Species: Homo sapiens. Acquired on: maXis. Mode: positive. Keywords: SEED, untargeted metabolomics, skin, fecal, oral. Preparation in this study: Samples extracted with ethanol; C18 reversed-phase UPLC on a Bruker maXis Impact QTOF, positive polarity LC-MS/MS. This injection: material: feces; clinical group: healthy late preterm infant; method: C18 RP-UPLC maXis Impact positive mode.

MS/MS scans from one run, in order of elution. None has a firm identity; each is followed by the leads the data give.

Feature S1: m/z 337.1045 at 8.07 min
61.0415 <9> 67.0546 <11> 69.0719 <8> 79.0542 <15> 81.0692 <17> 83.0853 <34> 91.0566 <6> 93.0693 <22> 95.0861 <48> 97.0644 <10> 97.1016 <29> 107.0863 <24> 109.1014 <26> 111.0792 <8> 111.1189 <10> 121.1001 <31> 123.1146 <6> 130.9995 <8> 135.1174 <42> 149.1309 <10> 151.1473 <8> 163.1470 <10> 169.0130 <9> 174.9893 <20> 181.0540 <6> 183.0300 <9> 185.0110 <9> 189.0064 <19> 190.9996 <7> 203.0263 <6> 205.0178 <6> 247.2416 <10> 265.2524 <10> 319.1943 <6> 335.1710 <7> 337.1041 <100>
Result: Ion formula probably C18H18NaO5+. (p = 0.66).
Peak assignments: 337.1041: precursor; 183.0300: C8H7O5+; 169.0130: C7H5O5+; 135.1174: C10H15+; 121.1001: C9H13+; 109.1014: C8H13+; 107.0863: C8H11+; 97.1016: C7H13+; 97.0644: C6H9O+; 95.0861: C7H11+; 93.0693: C7H9+; 83.0853: C6H11+; 81.0692: C6H9+; 79.0542: C6H7+; 67.0546: C5H7+

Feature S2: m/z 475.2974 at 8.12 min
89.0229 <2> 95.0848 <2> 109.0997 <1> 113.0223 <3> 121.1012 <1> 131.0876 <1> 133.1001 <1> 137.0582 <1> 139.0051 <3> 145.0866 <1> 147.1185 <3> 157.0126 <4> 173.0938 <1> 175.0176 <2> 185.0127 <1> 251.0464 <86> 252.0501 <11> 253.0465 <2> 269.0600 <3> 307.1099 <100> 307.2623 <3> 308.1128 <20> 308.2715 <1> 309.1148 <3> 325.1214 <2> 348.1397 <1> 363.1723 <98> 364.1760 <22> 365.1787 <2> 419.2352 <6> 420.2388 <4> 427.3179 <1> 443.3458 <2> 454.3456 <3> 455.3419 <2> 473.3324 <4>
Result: Ion C28H44O4P+, likely [M+H]+ of C28H43O4P; structure open. Class: Organic phosphoric acids and derivatives. (p = 0.89).
Peak assignments: 419.2352: C24H36O4P+; 363.1723: C20H28O4P+; 307.1099: C16H20O4P+; 251.0464: C12H12O4P+
Possible structures for C28H43O4P [M+H]+ (probability): bis(2,4-ditert-butylphenyl) hydrogen phosphate, CC(C)(C)c1ccc(OP(=O)(O)Oc2ccc(C(C)(C)C)cc2C(C)(C)C)c(C(C)(C)C)c1, p=0.30; bis(2,6-ditert-butylphenyl) hydrogen phosphate, CC(C)(C)c1cccc(C(C)(C)C)c1OP(=O)(O)Oc1c(C(C)(C)C)cccc1C(C)(C)C, p=0.07; CC(C)(C)CC(C)(C)c1ccc(OP(=O)(O)Oc2ccc(C(C)(C)CC(C)(C)C)cc2)cc1, p=0.04; bis(3,5-ditert-butylphenyl) hydrogen phosphate, CC(C)(C)c1cc(OP(=O)(O)Oc2cc(C(C)(C)C)cc(C(C)(C)C)c2)cc(C(C)(C)C)c1, p=0.03; none of these, p=0.56

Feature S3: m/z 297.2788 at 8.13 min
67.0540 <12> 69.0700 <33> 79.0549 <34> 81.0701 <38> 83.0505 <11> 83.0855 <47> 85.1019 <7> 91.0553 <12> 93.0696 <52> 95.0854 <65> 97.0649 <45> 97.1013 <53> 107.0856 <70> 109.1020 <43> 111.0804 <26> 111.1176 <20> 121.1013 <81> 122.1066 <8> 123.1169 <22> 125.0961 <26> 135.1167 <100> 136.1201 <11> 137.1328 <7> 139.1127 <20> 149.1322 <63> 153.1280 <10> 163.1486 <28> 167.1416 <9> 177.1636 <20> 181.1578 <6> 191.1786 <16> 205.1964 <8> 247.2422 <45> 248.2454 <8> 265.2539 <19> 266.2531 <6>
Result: Ion C19H37O2+, likely [M+H]+ of C19H36O2; structure open. Class: Fatty Acyls. (p = 0.83).
Peak assignments: 265.2539: C18H33O+; 247.2422: C18H31+; 181.1578: C12H21O+; 163.1486: C12H19+; 153.1280: C10H17O+; 149.1322: C11H17+; 139.1127: C9H15O+; 137.1328: C10H17+; 135.1167: C10H15+; 125.0961: C8H13O+; 123.1169: C9H15+; 121.1013: C9H13+; 111.1176: C8H15+; 111.0804: C7H11O+; 109.1020: C8H13+; 107.0856: C8H11+; 97.1013: C7H13+; 97.0649: C6H9O+; 95.0854: C7H11+; 93.0696: C7H9+; 91.0553: C7H7+; 85.1019: C6H13+; 83.0855: C6H11+; 81.0701: C6H9+; 79.0549: C6H7+; 69.0700: C5H9+; 67.0540: C5H7+

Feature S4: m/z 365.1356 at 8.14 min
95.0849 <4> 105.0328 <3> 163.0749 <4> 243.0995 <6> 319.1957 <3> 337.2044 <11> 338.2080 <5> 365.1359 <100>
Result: Ion formula probably C20H22NaO5+.

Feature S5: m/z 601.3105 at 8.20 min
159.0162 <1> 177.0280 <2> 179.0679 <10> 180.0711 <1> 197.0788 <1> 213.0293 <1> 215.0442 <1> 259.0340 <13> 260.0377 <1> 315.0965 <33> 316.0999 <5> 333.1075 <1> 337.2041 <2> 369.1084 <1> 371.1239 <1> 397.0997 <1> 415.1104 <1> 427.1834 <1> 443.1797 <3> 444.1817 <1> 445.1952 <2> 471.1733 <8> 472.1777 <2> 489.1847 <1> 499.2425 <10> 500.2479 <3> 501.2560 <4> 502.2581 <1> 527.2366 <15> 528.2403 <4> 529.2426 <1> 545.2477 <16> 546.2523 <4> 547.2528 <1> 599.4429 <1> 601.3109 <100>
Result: Ion C28H51NaO10P+, likely [M+Na]+ of C28H51O10P; structure open. (p = 0.85).
Peak assignments: 601.3109: precursor; 545.2477: C24H43NaO10P+; 527.2366: C24H41NaO9P+; 501.2560: C23H43NaO8P+; 471.1733: C20H33NaO9P+; 445.1952: C19H35NaO8P+; 443.1797: C19H33NaO8P+; 315.0965: C12H21NaO6P+; 259.0340: C8H13NaO6P+; 179.0679: C8H12NaO3+; 177.0280: C4H11NaO4P+

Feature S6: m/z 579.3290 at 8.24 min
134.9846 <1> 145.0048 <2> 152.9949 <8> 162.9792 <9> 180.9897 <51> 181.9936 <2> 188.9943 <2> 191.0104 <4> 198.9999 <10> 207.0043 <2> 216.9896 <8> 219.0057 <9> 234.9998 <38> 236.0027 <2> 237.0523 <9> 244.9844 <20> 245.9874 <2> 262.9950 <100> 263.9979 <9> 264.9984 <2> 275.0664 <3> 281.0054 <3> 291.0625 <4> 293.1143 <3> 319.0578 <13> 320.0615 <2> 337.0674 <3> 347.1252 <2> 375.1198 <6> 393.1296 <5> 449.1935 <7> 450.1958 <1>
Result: Ion formula probably C28H52O10P+. (p = 0.67).
Peak assignments: 449.1935: C20H34O9P+; 393.1296: C16H26O9P+; 262.9950: C8H8O8P+; 244.9844: C8H6O7P+; 237.0523: C8H14O6P+; 234.9998: C7H8O7P+; 219.0057: C7H8O6P+; 216.9896: C7H6O6P+; 198.9999: C4H8O7P+; 180.9897: C4H6O6P+; 162.9792: C4H4O5P+; 152.9949: C3H6O5P+

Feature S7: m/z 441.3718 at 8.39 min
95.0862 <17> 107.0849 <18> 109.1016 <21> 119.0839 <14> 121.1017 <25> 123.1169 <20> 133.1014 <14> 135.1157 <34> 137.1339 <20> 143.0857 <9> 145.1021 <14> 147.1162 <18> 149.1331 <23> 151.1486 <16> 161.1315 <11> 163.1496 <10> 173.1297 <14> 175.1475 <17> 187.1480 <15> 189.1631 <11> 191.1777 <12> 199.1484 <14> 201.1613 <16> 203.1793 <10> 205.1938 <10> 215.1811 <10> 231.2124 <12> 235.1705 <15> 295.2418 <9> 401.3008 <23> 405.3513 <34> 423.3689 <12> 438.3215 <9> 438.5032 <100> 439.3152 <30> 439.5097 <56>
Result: The ion is C30H49O2+.

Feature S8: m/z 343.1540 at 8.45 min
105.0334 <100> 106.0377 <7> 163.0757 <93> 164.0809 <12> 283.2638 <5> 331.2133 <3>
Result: [M+H]+ of C20H22O5; best candidate, uncertain: Di(propylene glycol) dibenzoate, CC(COCC(C)OC(=O)c1ccccc1)OC(=O)c1ccccc1. Class: Benzene and substituted derivatives. (p = 0.61).
Peak assignments: 163.0757: C10H11O2+; 105.0334: C7H5O+
Possible structures for C20H22O5 [M+H]+ (probability): Di(propylene glycol) dibenzoate, CC(COCC(C)OC(=O)c1ccccc1)OC(=O)c1ccccc1, p=0.61; 2-(2-benzoyloxypropoxy)propyl benzoate, CC(COC(=O)c1ccccc1)OCC(C)OC(=O)c1ccccc1, p=0.11; 3-(3-benzoyloxypropoxy)propyl benzoate, O=C(OCCCOCCCOC(=O)c1ccccc1)c1ccccc1, p=0.10; 2-(1-benzoyloxypropan-2-yloxy)propyl benzoate, CC(COC(=O)c1ccccc1)OC(C)COC(=O)c1ccccc1, p=0.09; none of these, p=0.09

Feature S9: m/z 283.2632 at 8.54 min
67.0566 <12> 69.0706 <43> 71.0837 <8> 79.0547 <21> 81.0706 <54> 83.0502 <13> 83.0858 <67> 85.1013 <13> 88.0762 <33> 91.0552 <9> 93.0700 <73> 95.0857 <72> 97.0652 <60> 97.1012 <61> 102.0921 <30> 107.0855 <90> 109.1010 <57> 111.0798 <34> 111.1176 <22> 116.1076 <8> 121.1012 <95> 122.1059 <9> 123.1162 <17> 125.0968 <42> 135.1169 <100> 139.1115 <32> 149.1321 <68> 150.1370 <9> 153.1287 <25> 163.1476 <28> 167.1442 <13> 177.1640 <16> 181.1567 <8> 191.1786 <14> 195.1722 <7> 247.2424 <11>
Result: Ion C18H35O2+, likely [M+H]+ of C18H34O2; structure open. Class: Fatty Acyls. (p = 0.85).
Peak assignments: 247.2424: C18H31+; 167.1442: C11H19O+; 149.1321: C11H17+; 139.1115: C9H15O+; 135.1169: C10H15+; 125.0968: C8H13O+; 123.1162: C9H15+; 121.1012: C9H13+; 111.1176: C8H15+; 111.0798: C7H11O+; 109.1010: C8H13+; 107.0855: C8H11+; 97.1012: C7H13+; 97.0652: C6H9O+; 95.0857: C7H11+; 93.0700: C7H9+; 91.0552: C7H7+; 85.1013: C6H13+; 83.0858: C6H11+; 83.0502: C5H7O+; 81.0706: C6H9+; 79.0547: C6H7+; 69.0706: C5H9+

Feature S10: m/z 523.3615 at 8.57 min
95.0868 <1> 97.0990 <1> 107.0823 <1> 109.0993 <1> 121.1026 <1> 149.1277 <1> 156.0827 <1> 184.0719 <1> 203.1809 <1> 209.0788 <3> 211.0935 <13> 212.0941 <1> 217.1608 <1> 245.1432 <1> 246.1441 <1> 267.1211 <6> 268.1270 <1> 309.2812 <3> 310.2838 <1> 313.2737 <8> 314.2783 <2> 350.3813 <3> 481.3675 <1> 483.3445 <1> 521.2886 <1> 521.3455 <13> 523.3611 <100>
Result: Ion formula probably C28H52NaO7+.
Peak assignments: 523.3611: precursor; 313.2737: C19H37O3+; 211.0935: C9H16NaO4+; 209.0788: C9H14NaO4+; 203.1809: C15H23+

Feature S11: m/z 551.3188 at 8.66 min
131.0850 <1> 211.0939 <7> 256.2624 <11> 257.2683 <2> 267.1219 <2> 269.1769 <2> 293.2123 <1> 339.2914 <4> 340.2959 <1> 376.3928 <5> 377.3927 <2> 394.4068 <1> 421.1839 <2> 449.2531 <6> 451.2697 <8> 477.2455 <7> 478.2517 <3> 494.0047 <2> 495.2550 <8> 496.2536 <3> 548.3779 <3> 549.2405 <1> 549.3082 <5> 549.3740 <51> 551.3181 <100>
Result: Reads as siloxane background ion. This scan alone may not settle the call. (p = 0.69)

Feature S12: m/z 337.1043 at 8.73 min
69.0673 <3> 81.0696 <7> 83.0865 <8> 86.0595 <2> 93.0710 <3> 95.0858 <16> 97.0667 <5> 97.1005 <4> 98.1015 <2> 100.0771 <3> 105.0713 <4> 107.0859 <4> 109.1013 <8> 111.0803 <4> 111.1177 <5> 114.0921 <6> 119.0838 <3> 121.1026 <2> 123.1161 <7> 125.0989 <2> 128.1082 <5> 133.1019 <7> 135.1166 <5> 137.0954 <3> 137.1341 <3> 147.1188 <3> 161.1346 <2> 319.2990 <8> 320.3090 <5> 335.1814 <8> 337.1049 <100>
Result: Ion formula probably C18H18NaO5+.

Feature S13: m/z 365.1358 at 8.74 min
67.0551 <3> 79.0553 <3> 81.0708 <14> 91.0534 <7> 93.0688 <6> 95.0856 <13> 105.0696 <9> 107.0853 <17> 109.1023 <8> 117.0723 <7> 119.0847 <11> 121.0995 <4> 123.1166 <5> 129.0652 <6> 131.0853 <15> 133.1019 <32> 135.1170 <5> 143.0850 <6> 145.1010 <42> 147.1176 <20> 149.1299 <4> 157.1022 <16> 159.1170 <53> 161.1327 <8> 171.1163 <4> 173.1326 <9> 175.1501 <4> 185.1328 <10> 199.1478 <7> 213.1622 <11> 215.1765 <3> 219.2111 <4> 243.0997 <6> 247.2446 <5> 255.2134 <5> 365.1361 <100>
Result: Ion formula probably C20H22NaO5+. This scan alone may not settle the call. (p = 0.75).
Peak assignments: 365.1361: precursor; 243.0997: C13H16NaO3+; 199.1478: C15H19+; 185.1328: C14H17+; 173.1326: C13H17+; 171.1163: C13H15+; 161.1327: C12H17+; 159.1170: C12H15+; 157.1022: C12H13+; 147.1176: C11H15+; 145.1010: C11H13+; 143.0850: C11H11+; 135.1170: C10H15+; 133.1019: C10H13+; 131.0853: C10H11+; 123.1166: C9H15+; 119.0847: C9H11+; 109.1023: C8H13+; 107.0853: C8H11+; 105.0696: C8H9+; 95.0856: C7H11+; 91.0534: C7H7+; 81.0708: C6H9+; 79.0553: C6H7+; 67.0551: C5H7+

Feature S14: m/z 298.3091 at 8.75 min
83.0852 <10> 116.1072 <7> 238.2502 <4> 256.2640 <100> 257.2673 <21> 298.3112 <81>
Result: Ion C19H40NO+, likely [M+H]+ of C19H39NO; structure open. Class: Fatty Acyls. (p = 0.99).
Peak assignments: 298.3112: precursor; 256.2640: C16H34NO+; 116.1072: C6H14NO+; 83.0852: C6H11+
Possible structures for C19H39NO [M+H]+ (probability): Hexadecanoic acid propylamide, CCCCCCCCCCCCCCCC(=O)NCCC, p=0.15; Palmitoylisopropylamide, CCCCCCCCCCCCCCCC(=O)NC(C)C, p=0.09; none of these, p=0.76

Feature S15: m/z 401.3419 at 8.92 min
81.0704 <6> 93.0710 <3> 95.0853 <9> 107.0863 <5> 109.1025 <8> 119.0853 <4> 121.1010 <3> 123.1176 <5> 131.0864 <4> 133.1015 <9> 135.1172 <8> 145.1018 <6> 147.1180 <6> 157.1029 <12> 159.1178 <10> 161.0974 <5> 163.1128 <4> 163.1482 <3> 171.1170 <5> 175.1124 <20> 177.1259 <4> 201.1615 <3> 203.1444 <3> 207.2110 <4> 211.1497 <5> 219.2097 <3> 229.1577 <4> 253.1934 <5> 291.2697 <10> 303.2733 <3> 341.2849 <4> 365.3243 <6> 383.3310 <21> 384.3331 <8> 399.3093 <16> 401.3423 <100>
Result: Ion C27H45O2+, likely [M+H]+ of C27H44O2; structure open. Class: Steroids and steroid derivatives. This scan alone may not settle the call. (p = 0.87).
Peak assignments: 401.3423: precursor; 383.3310: C27H43O+; 341.2849: C24H37O+; 291.2697: C20H35O+; 229.1577: C16H21O+; 219.2097: C16H27+; 207.2110: C15H27+; 203.1444: C14H19O+; 175.1124: C12H15O+; 171.1170: C13H15+; 163.1482: C12H19+; 163.1128: C11H15O+; 159.1178: C12H15+; 145.1018: C11H13+; 135.1172: C10H15+; 133.1015: C10H13+; 131.0864: C10H11+; 123.1176: C9H15+; 121.1010: C9H13+; 119.0853: C9H11+; 107.0863: C8H11+; 95.0853: C7H11+; 81.0704: C6H9+
Possible structures for C27H44O2 [M+H]+ (probability): 7-Oxocholesterol, CC(C)CCCC(C)C1CCC2C3C(=O)C=C4CC(O)CCC4(C)C3CCC12C, p=0.23; alfacalcidol, C=C1C(=CC=C2CCCC3(C)C2CCC3C(C)CCCC(C)C)CC(O)CC1O, p=0.16; CC(C)CCCC(C)C1CCC2C3CC(O)C4=CC(=O)CCC4(C)C3CCC12C, p=0.08; CC(C)CCCC(C)C1CC(O)C2C3CC=C4CC(=O)CCC4(C)C3CCC12C, p=0.05; C=C1CC(O)C(O)CC1=CC=C1CCCC2(C)C1CCC2C(C)CCCC(C)C, p=0.04; none of these, p=0.44

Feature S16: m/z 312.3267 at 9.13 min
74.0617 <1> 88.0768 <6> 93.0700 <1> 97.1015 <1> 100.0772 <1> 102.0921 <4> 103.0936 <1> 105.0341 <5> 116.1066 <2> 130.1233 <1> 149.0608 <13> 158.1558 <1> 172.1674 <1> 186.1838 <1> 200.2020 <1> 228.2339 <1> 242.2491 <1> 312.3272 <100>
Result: Ion C20H42NO+, likely [M+H]+ of C20H41NO; structure open.
